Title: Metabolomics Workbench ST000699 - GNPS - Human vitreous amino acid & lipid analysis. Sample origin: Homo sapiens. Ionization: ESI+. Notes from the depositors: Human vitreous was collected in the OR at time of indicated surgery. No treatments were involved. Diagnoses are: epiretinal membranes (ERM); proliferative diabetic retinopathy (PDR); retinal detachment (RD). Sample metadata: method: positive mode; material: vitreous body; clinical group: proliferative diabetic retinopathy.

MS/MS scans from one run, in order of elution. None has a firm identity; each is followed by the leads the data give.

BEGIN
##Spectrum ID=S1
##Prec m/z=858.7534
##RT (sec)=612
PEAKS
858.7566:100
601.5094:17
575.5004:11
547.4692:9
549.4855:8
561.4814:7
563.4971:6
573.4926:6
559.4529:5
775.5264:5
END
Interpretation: The ion is C54H100NO6+.

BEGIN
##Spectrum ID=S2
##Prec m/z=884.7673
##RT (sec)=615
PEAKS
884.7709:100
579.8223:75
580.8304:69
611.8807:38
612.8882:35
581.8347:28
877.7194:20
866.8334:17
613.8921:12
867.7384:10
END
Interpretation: Best ion formula, uncertain: C56H102NO6+.

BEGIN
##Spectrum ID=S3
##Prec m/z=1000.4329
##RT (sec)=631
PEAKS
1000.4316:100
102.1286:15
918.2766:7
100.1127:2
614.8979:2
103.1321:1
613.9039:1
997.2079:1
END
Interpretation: By mass alone: 102.1286 C6H16N+, 100.1127 C6H14N+.

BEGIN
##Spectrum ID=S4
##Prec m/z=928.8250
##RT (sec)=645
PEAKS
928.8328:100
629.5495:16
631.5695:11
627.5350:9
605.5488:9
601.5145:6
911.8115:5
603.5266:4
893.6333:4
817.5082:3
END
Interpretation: The ion is C59H108NO6+. Likely class: Glycerolipids. What was isolated is the M+2 isotope of that ion.

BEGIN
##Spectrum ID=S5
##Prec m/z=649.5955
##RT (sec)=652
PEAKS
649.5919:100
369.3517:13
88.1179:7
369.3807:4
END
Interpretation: Tentatively the lipid CE 18:2 (C45H76O2, [M+H]+). A better scan would help confirm this.
Fragment ions: m/z 649.5919 C45H77O2+ precursor; m/z 369.3517 C27H45+

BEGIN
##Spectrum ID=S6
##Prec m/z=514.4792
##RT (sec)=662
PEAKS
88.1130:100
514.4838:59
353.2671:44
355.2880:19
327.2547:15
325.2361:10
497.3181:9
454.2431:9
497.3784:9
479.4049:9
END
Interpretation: By mass alone: 88.1130 C5H14N+.

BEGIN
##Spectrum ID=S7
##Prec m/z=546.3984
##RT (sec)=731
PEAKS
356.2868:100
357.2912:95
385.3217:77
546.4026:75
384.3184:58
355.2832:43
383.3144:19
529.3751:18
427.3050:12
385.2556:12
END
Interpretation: Precursor loses NH3 to 529.3751.

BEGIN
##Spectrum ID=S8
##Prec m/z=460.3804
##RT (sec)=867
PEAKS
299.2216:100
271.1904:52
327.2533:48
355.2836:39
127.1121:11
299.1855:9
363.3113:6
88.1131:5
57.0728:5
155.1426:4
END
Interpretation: By mass alone: 127.1121 C8H15O+, 88.1131 C5H14N+.

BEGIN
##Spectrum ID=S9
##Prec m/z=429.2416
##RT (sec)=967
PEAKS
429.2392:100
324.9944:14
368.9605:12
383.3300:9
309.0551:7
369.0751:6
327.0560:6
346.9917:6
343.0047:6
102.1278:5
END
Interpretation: By mass alone: 102.1278 C6H16N+.

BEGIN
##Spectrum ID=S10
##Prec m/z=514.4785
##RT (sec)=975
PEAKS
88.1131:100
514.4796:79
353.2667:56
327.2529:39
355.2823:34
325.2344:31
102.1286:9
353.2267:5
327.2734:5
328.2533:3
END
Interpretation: By mass alone: 102.1286 C6H16N+, 88.1131 C5H14N+.

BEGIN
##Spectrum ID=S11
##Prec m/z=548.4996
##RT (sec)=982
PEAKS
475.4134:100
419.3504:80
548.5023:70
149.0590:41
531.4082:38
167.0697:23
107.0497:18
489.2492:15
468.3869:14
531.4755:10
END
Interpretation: Precursor loses NH3 to 531.4755. By mass alone: 107.0497 C7H7O+.

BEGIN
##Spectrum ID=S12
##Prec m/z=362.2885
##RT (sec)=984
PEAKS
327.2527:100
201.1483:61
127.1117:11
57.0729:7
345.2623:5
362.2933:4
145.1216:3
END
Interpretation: Likely formula C19H36O5 ([M+NH4]+, ion C19H40NO5+). Likely class: Glycerolipids.
Fragment ions: m/z 362.2933 C19H40NO5+ precursor; m/z 327.2527 C19H35O4+ loss of H2O + NH3; m/z 201.1483 C11H21O3+; m/z 127.1117 C8H15O+

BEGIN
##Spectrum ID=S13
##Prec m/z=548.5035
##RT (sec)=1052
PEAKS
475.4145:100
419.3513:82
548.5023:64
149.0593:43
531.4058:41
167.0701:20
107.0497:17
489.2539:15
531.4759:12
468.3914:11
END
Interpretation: Likely Irganox 1076, CCCCCCCCCCCCCCCCCCOC(=O)CCc1cc(C(C)(C)C)c(O)c(C(C)(C)C)c1 or a close isomer (C35H62O3, [M+NH4]+).
Candidates for C35H62O3 [M+NH4]+, with the chance of each: 0.27 Irganox 1076, CCCCCCCCCCCCCCCCCCOC(=O)CCc1cc(C(C)(C)C)c(O)c(C(C)(C)C)c1; 0.06 octadecyl 3-(2,3-ditert-butyl-4-hydroxyphenyl)propanoate, CCCCCCCCCCCCCCCCCCOC(=O)CCc1ccc(O)c(C(C)(C)C)c1C(C)(C)C; 0.05 CC(C)CCCCCCCCCCCCCCCOC(=O)CCc1cc(C(C)(C)C)c(O)c(C(C)(C)C)c1; 0.05 octadecyl 3-(2,6-ditert-butyl-4-hydroxyphenyl)propanoate, CCCCCCCCCCCCCCCCCCOC(=O)CCc1c(C(C)(C)C)cc(O)cc1C(C)(C)C; 0.04 octadecyl 3-(2,5-ditert-butyl-4-hydroxyphenyl)propanoate, CCCCCCCCCCCCCCCCCCOC(=O)CCc1cc(C(C)(C)C)c(O)cc1C(C)(C)C; 0.53 something else
Fragment ions: m/z 548.5023 C35H66NO3+ precursor; m/z 531.4759 C35H63O3+ loss of NH3; m/z 475.4145 C31H55O3+ loss of C4H11N; m/z 419.3513 C27H47O3+; m/z 167.0701 C9H11O3+; m/z 149.0593 C9H9O2+; m/z 107.0497 C7H7O+
